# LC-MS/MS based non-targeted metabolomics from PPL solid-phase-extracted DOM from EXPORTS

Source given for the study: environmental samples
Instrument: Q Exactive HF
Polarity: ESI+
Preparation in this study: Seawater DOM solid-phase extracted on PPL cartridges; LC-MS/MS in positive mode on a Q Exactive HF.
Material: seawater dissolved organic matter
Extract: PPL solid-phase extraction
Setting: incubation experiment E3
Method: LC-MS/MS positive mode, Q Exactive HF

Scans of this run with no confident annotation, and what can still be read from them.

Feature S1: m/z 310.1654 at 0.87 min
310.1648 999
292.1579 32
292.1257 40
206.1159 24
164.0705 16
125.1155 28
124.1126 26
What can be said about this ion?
Best ion formula, uncertain: C16H24NO5+. A better scan would help confirm this.

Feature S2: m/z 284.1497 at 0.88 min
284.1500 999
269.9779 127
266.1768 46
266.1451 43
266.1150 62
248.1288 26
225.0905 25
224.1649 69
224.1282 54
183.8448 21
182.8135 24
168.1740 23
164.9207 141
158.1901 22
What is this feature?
Best ion formula, uncertain: C14H22NO5+. A better scan would help confirm this.

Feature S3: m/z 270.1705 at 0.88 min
270.1706 999 C14H24NO4+ (precursor)
252.1604 77 C14H22NO3+
252.1269 29
224.9524 18
224.1283 20 C12H18NO3+
212.1289 21 C11H18NO3+
164.9202 17
142.1226 36 C8H16NO+
122.0968 17 C8H12N+
110.0606 20 C6H8NO+
98.0604 22 C5H8NO+
87.0441 19 C4H7O2+
70.0662 21 C4H8N+
60.0564 20
What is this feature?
Best ion formula, uncertain: C14H24NO4+. Another ion of the same compound would help confirm this.

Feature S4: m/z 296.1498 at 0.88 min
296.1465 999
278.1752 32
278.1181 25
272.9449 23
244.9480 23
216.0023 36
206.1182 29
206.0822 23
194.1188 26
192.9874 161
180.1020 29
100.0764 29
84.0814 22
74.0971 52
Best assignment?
Small ions: 100.0764 C5H10NO+, 84.0814 C5H10N+, 74.0971 C4H12N+.

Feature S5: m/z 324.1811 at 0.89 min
324.1809 999 C17H26NO5+ (precursor)
307.1295 26
306.1762 29
306.1407 30
306.1039 35
292.1382 22
278.1100 26
171.0592 20
162.0918 21 C10H12NO+
140.1074 50 C8H14NO+
130.0868 42 C6H12NO2+
112.0767 21 C6H10NO+
74.0971 60 C4H12N+
74.0611 22 C3H8NO+
Which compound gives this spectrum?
Best ion formula, uncertain: C17H26NO5+. A better scan would help confirm this.

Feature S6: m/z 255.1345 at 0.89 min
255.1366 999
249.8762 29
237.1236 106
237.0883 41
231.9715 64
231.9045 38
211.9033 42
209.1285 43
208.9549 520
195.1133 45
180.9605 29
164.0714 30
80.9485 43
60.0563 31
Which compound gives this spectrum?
Neutral losses: H2O to 237.1236.

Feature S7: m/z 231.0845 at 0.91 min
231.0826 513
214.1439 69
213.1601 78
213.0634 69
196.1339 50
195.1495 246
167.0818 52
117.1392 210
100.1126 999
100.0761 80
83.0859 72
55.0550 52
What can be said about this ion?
Small ions: 167.0818 C8H11N2O2+, 100.0761 C5H10NO+.

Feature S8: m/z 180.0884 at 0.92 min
180.0873 999 C7H10N5O+ (precursor)
162.0913 562
162.0546 34
152.0708 61
137.0823 51 C6H9N4+
134.0965 162
123.0403 43
118.0354 349
110.0353 65 C4H4N3O+
100.0248 811
82.0144 274
What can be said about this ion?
Best ion formula, uncertain: C7H10N5O+. This spectrum alone may not be enough to confirm it.
Chance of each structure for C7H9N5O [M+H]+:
- CN(C)c1nc2nc[nH]c2c(=O)[nH]1 0.26
- other 0.74

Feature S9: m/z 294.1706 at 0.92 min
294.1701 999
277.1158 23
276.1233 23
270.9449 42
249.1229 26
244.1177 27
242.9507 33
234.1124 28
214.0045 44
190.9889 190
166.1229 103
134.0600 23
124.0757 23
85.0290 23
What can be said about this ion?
Best ion formula, uncertain: C16H24NO4+. A better scan would help confirm this.

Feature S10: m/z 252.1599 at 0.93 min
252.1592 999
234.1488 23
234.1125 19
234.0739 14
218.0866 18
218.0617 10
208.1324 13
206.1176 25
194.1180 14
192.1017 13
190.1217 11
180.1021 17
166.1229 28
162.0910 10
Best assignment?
Best ion formula, uncertain: C14H22NO3+.

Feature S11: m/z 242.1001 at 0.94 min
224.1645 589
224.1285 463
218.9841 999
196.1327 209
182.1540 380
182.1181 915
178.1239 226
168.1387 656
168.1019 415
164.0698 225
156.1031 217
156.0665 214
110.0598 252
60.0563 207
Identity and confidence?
Composition C9H17NNaO5+; not identified further. Another ion of the same compound would help confirm this.

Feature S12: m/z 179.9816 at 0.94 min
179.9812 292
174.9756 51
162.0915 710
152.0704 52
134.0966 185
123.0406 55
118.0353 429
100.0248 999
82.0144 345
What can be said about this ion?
Neutral losses: SO3 to 100.0248.

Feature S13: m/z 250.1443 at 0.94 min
250.1441 999 C14H20NO3+ (precursor)
232.1324 59
232.0958 56
222.1131 13 C12H16NO3+
214.1227 18 C14H16NO+
206.1187 21 C12H16NO2+
204.1022 43 C12H14NO2+
190.1231 22 C12H16NO+
190.0876 16 C11H12NO2+
176.1073 14 C11H14NO+
162.0916 12 C10H12NO+
151.0869 16
138.0552 23 C7H8NO2+
126.0553 14 C6H8NO2+
Which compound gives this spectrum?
Composition C14H20NO3+; not identified further.

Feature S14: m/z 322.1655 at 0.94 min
322.1649 999 C17H24NO5+ (precursor)
304.1602 31
304.1252 45
304.0841 27
277.1194 29
276.1281 23
216.1024 25 C13H14NO2+
166.1225 57 C10H16NO+
152.0707 21 C8H10NO2+
96.0812 20 C6H10N+
80.9482 22
74.0970 33 C4H12N+
70.0656 21 C4H8N+
60.0451 23 C2H6NO+
Best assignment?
Best ion formula, uncertain: C17H24NO5+. A better scan would help confirm this.

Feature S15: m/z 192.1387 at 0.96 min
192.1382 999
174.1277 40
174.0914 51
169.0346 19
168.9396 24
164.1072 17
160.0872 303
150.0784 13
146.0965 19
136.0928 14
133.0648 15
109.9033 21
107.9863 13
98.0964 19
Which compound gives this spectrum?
Best ion formula, uncertain: C12H18NO+.

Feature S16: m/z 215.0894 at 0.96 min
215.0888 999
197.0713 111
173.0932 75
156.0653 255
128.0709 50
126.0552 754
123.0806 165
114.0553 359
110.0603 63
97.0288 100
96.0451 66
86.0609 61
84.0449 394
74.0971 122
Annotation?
Small ions: 110.0603 C6H8NO+, 96.0451 C5H6NO+, 84.0449 C4H6NO+.

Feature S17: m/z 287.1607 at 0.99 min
269.1532 192
255.1352 169 C12H19N2O4+
232.7575 103
227.1459 164
226.1080 325 C11H16NO4+
220.0590 185
220.0367 211
198.1126 213 C10H16NO3+
194.0809 205 C10H12NO3+
166.0865 999 C9H12NO2+
140.0703 121 C7H10NO2+
138.0924 119 C8H12NO+
123.0440 106 C7H7O2+
74.0970 133 C4H12N+
Identity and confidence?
Best ion formula, uncertain: C13H23N2O5+.

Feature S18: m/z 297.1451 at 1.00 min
297.1468 999 C14H21N2O5+ (precursor)
279.1352 171 C14H19N2O4+
279.0976 196
261.1223 54
261.0884 48
251.1027 96 C12H15N2O4+
233.0928 51 C12H13N2O3+
223.1077 48 C11H15N2O3+
220.0318 49
220.0128 41
208.0980 42 C11H14NO3+
206.0819 43 C11H12NO3+
205.0980 42 C11H13N2O2+
192.0661 41 C10H10NO3+
What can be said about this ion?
Ion C14H21N2O5+, likely [M+H]+ of C14H20N2O5; structure open. A better scan would help confirm this.

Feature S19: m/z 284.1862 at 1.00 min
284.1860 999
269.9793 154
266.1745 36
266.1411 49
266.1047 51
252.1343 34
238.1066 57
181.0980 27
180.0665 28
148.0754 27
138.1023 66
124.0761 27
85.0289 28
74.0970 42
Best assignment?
Best ion formula, uncertain: C15H26NO4+. A better scan would help confirm this.

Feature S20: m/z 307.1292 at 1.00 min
307.1305 999 C15H19N2O5+ (precursor)
289.1545 60
289.1190 184 C15H17N2O4+
289.0829 62
271.1054 35
261.1239 51 C14H17N2O3+
261.0840 60
247.1095 36 C13H15N2O3+
245.1322 31
243.1140 42 C14H15N2O2+
218.0800 36
164.9203 40
157.0864 38 C8H13O3+
74.0971 274 C4H12N+
What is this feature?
Best ion formula, uncertain: C15H19N2O5+. A better scan would help confirm this.

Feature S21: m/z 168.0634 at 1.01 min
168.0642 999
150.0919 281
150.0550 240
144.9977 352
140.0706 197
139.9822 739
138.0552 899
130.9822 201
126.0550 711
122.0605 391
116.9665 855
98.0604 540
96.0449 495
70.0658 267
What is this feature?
Small ions: 126.0550 C6H8NO2+, 98.0604 C5H8NO+, 96.0449 C5H6NO+, 70.0658 C4H8N+.

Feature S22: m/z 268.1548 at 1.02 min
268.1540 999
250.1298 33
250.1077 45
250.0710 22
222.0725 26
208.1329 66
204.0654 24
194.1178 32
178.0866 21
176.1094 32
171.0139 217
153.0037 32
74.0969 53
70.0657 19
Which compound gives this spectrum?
Best ion formula, uncertain: C14H22NO4+. A better scan would help confirm this.

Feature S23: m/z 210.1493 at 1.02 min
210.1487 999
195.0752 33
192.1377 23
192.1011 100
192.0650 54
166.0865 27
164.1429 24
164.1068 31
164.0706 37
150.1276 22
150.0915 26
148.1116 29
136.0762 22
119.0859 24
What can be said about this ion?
Ion C12H20NO2+, likely [M+H]+ of C12H19NO2; structure open.

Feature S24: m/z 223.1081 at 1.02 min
223.1085 999 C11H15N2O3+ (precursor)
206.0821 62 C11H12NO3+
205.1330 59
205.0978 283 C11H13N2O2+
205.0627 113
187.0864 48 C11H11N2O+
179.0807 45
177.1024 194 C10H13N2O+
164.9208 95
163.0870 98 C9H11N2O+
140.0709 111 C7H10NO2+
128.0193 48
127.0734 50
122.0602 40 C7H8NO+
Which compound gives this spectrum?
Best ion formula, uncertain: C11H15N2O3+.

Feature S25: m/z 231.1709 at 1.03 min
231.1713 706 C11H23N2O3+ (precursor)
214.1439 184 C11H20NO3+
199.1444 428 C10H19N2O2+
182.1177 204 C10H16NO2+
181.1334 93 C10H17N2O+
159.0137 80
118.0865 104 C5H12NO2+
115.0392 345 C5H7O3+
101.0602 180 C5H9O2+
100.1126 999 C6H14N+
100.0398 390 C4H6NO2+
86.0607 133 C4H8NO+
83.0862 223 C6H11+
55.0550 86 C4H7+
Identity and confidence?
[M+H]+ of C11H22N2O3; best candidate, uncertain: methyl 4-(6-aminohexylamino)-4-oxobutanoate, COC(=O)CCC(=O)NCCCCCCN.
Chance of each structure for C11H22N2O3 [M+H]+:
- methyl 4-(6-aminohexylamino)-4-oxobutanoate, COC(=O)CCC(=O)NCCCCCCN 0.57
- 5-(6-aminohexylamino)-5-oxopentanoic acid, NCCCCCCNC(=O)CCCC(=O)O 0.06
- other 0.37

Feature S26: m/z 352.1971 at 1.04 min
334.0982 350
306.1045 246
263.1029 249
192.1236 520 C8H18NO4+
174.1132 999 C8H16NO3+
144.1015 217 C7H14NO2+
132.1020 335 C6H14NO2+
118.0869 570 C5H12NO2+
112.0763 492 C6H10NO+
100.0763 234 C5H10NO+
98.0605 223 C5H8NO+
88.0760 837 C4H10NO+
74.0973 575 C4H12N+
74.0607 804 C3H8NO+
Best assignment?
Best ion formula, uncertain: C15H30NO8+. A better scan would help confirm this.
Chance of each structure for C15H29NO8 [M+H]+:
- COC1COC(OC2C(C)OC(O)C(O)C2N(C)C)C(OC)C1O 0.18
- other 0.82

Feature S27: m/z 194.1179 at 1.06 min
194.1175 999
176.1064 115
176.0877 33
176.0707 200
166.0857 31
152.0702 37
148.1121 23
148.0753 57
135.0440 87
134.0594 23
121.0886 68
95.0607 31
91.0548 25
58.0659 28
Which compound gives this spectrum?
Composition C11H16NO2+; not identified further. A better scan would help confirm this.

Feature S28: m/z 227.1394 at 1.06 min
227.1390 999 C11H19N2O3+ (precursor)
210.1122 453 C11H16NO3+
209.1295 116 C11H17N2O2+
209.0931 109
182.1170 129
181.0986 137 C9H13N2O2+
169.0861 168 C9H13O3+
128.0712 204 C6H10NO2+
109.0650 181 C7H9O+
100.1126 573 C6H14N+
100.0760 282 C5H10NO+
99.0268 104
69.0706 86 C5H9+
59.0612 130 C2H7N2+
What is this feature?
Ion C11H19N2O3+, likely [M+H]+ of C11H18N2O3; structure open.

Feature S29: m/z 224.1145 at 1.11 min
224.1135 999 C9H14N5O2+ (precursor)
218.9342 70
209.0908 854 C8H11N5O2+•
206.1550 71
206.1180 97
206.0812 161 C9H10N4O2+•
200.9236 112
178.0864 131 C8H10N4O+•
162.0916 90
150.0916 65
138.0550 48 C7H8NO2+
136.0758 50
128.0195 88
110.0969 133 C7H12N+
Annotation?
Ion C9H14N5O2+, likely [M+H]+ of C9H13N5O2; structure open.
Chance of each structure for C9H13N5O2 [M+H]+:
- 8-(dimethylamino)-3,7-dimethylpurine-2,6-dione, CN(C)c1nc2c(c(=O)[nH]c(=O)n2C)n1C 0.12
- 8-(dimethylamino)-1,3-dimethyl-7H-purine-2,6-dione, CN(C)c1nc2c([nH]1)c(=O)n(C)c(=O)n2C 0.07
- CN(C)c1nc2[nH]c(=O)n(C)c(=O)c2n1C (in silico) 0.03
- other 0.78
